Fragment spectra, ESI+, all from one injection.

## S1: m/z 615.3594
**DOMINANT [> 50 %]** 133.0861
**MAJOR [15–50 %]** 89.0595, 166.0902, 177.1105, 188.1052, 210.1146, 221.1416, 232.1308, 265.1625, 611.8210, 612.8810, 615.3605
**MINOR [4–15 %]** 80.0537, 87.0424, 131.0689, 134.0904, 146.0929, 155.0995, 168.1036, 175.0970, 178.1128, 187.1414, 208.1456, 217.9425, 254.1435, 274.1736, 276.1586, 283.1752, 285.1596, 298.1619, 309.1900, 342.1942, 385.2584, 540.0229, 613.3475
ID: Tentative composition C28H55O14+. Another ion of the same compound would help confirm this. Retention 3.7 min.

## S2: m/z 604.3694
**DOMINANT [> 50 %]** 89.0594 [C4H9O2+], 133.0860 [C6H13O3+], 177.1119 [C8H17O4+], 221.1402 [C13H19NO2+•]
**MAJOR [15–50 %]** 87.0446 [C4H7O2+], 155.1022, 199.1278, 243.1508, 265.1663 [C15H23NO3+•]
**MINOR [4–15 %]** 80.0512, 91.0653, 103.0391 [C4H7O3+], 124.0805, 134.0867, 144.0786, 146.0903, 166.0950, 168.1099, 175.0953 [C8H15O4+], 178.1151, 200.1225, 208.1312, 219.1281, 251.1242, 265.1323, 298.6817, 300.6949, 307.1721, 309.1911 [C14H29O7+], 320.2007 [C22H26NO+], 337.1258, 524.5820, 593.3227, 593.8525, 594.3520, 602.3273
ID: Tentative composition C30H54NO11+. This scan alone may not settle the call. Retention 3.7 min.

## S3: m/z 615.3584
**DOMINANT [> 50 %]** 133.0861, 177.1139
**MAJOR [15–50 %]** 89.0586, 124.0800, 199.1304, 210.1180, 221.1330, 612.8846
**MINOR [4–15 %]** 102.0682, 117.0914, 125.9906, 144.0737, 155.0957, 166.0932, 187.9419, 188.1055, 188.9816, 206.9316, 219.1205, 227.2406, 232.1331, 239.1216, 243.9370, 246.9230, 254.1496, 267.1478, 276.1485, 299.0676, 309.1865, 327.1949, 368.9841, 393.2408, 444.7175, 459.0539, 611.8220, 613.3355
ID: Tentative composition C28H55O14+. Another ion of the same compound would help confirm this. Retention 3.7 min.

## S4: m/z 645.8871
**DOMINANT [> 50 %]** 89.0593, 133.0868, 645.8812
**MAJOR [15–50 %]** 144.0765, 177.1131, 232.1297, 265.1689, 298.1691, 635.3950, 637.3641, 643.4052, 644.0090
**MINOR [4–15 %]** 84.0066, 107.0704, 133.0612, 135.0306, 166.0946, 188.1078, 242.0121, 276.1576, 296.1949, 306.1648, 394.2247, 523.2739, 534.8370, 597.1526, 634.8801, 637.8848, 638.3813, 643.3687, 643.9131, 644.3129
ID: Small ions: 107.0704 C4H11O3+, 89.0593 C4H9O2+. Commonly read as 89.0593 (polyethylene glycol unit), though other structures fit. Formula: undetermined. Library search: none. Retention 3.7 min.

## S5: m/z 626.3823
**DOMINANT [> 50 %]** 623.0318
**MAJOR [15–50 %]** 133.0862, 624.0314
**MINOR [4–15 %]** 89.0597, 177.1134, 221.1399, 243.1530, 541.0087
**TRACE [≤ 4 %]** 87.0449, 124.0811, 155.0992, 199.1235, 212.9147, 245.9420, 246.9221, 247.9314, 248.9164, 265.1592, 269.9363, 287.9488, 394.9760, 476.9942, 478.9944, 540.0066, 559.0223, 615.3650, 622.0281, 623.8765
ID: Small ions: 133.0862 C6H13O3+, 89.0597 C4H9O2+. Commonly read as 133.0862 (polyethylene glycol unit), though other structures fit. Formula: undetermined. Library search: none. Retention 3.7 min.

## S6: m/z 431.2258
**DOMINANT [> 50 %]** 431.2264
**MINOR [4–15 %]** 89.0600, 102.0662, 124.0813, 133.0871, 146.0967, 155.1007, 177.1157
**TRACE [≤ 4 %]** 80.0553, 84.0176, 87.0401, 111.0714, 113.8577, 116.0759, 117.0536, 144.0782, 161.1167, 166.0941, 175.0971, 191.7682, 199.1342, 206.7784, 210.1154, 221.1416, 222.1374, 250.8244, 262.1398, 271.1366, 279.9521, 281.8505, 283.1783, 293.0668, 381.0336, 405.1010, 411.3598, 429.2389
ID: Tentative composition C19H36NaO9+. Another ion of the same compound would help confirm this. Retention 3.7 min.

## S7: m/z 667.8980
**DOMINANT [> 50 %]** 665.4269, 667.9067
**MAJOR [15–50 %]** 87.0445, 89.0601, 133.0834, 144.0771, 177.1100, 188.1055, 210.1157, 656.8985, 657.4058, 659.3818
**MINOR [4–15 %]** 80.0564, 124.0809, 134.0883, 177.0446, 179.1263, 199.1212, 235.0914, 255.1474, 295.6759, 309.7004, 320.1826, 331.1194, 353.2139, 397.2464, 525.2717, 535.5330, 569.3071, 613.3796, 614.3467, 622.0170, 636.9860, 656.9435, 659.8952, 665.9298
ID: Small ions: 89.0601 C4H9O2+, 87.0445 C4H7O2+. Commonly read as 89.0601 (polyethylene glycol unit), though other structures fit. Formula: undetermined. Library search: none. Retention 3.7 min.

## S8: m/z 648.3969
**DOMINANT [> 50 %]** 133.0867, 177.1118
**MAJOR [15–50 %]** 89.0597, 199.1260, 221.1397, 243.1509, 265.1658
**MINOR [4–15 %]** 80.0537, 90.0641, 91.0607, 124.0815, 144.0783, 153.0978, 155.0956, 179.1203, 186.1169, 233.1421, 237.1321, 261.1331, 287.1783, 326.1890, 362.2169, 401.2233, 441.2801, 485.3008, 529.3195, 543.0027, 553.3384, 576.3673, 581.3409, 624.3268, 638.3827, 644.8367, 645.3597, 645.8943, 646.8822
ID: Tentative composition C32H58NO12+. Retention 3.7 min.

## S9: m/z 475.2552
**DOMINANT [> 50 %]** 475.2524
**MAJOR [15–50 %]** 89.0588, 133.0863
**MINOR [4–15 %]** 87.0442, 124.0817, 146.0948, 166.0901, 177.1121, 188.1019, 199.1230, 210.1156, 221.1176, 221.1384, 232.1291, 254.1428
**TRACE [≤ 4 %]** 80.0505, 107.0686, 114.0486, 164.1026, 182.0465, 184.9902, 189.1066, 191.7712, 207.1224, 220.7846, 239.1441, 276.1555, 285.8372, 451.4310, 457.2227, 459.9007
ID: Small ions: 133.0863 C6H13O3+, 89.0588 C4H9O2+, 87.0442 C4H7O2+. Commonly read as 133.0863 (polyethylene glycol unit), 89.0588 (polyethylene glycol unit), though other structures fit. Formula: undetermined. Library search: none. Retention 3.8 min.

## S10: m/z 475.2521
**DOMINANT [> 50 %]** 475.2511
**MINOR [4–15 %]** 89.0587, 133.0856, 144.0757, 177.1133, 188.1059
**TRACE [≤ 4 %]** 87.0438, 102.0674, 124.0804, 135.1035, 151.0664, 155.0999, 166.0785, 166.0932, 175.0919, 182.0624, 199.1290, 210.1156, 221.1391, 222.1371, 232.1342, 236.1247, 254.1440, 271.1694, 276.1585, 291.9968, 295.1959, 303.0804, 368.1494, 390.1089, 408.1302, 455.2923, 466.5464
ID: Tentative composition C21H40NaO10+. Another ion of the same compound would help confirm this. Retention 3.8 min.

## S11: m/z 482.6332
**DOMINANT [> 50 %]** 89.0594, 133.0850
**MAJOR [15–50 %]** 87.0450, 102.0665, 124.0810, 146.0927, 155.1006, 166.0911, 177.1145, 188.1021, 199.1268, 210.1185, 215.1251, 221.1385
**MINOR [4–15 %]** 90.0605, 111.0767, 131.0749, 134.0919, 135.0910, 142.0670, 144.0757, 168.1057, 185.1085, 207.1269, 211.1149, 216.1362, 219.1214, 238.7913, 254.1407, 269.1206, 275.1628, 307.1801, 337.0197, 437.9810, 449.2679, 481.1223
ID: Small ions: 144.0757 C5H10N3O2+, 135.0910 C8H11N2+, 89.0594 C4H9O2+. Commonly read as 89.0594 (polyethylene glycol unit), though other structures fit. Formula: undetermined. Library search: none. Retention 3.8 min.

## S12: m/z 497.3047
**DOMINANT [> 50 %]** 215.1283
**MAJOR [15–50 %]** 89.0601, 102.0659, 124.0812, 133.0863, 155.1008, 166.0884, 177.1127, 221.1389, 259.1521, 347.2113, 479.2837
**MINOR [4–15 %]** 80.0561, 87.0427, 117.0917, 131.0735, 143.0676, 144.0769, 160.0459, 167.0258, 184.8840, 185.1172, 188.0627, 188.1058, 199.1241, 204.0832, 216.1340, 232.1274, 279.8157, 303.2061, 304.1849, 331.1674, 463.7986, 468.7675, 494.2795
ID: Small ions: 133.0863 C6H13O3+, 117.0917 C6H13O2+, 89.0601 C4H9O2+. Commonly read as 133.0863 (polyethylene glycol unit), 89.0601 (polyethylene glycol unit), though other structures fit. Formula: undetermined. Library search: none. Retention 3.8 min.

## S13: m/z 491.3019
**DOMINANT [> 50 %]** 89.0586, 133.0854, 177.1123
**MAJOR [15–50 %]** 87.0440 [C4H7O2+], 102.0670, 124.0813, 146.0938, 155.0979, 199.1291, 265.1693, 489.2348
**MINOR [4–15 %]** 88.0469, 103.0354, 113.0616, 117.0737, 131.0677, 132.9285, 144.0766, 171.1044, 175.0999, 184.9810, 191.7899, 200.1332, 201.1018, 221.1355, 227.0459, 243.1545, 285.0678, 287.1374, 296.8707, 309.1122, 314.9890, 328.0725, 411.0952, 460.9556, 482.7961
ID: Tentative composition C28H43O7+. This scan alone may not settle the call. Retention 3.8 min.

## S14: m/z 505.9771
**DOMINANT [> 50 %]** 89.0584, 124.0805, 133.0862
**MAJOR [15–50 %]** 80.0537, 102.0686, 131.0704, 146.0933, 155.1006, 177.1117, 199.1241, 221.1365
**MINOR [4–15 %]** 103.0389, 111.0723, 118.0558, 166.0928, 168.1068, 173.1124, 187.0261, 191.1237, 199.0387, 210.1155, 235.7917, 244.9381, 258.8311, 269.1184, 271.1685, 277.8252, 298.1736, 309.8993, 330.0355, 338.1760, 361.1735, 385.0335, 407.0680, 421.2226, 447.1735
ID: Small ions: 133.0862 C6H13O3+, 131.0704 C6H11O3+, 103.0389 C4H7O3+. Commonly read as 133.0862 (polyethylene glycol unit), though other structures fit. Formula: undetermined. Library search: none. Retention 3.8 min.

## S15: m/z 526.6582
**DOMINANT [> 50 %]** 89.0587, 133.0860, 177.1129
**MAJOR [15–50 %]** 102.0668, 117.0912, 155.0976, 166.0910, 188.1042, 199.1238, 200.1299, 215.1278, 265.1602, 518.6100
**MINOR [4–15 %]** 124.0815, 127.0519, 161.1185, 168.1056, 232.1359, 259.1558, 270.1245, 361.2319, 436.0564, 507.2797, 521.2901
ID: Small ions: 133.0860 C6H13O3+, 117.0912 C6H13O2+, 89.0587 C4H9O2+. Commonly read as 133.0860 (polyethylene glycol unit), 89.0587 (polyethylene glycol unit), though other structures fit. Formula: undetermined. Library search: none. Retention 3.9 min.

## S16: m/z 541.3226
**DOMINANT [> 50 %]** 215.1277 [C11H19O4+]
**MAJOR [15–50 %]** 89.0587 [C4H9O2+], 133.0863 [C6H13O3+], 166.0882, 177.1129 [C8H17O4+], 188.1025, 259.1540 [C13H23O5+], 303.1785 [C15H27O6+]
**MINOR [4–15 %]** 87.0436 [C4H7O2+], 102.0674, 124.0843, 146.0972, 168.1079, 210.0774, 216.1335, 221.1349, 232.1296, 243.1458, 254.1416, 309.1895 [C14H29O7+], 363.9954, 371.2295, 435.2504, 435.2839, 436.2567, 479.2887, 511.1076, 523.2896, 523.3177, 524.3156, 535.6704, 539.7211, 541.3203 [C25H49O12+ precursor]
**TRACE [≤ 4 %]** 199.1277, 207.0530
ID: Tentative composition C25H49O12+. Retention 3.9 min.
Structure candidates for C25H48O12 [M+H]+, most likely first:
- 0.17 O=C(O)CCCCCCCC(=O)OCCOCCOCCOCCOCCOCCOCCOCCO (in silico)
- 0.83 other

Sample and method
Organism or sample type: Homo sapiens
MS platform: maXis
Study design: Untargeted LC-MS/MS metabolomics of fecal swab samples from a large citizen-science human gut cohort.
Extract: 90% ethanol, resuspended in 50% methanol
Material: feces
Data set: AmericanGut3K dataset
Accession: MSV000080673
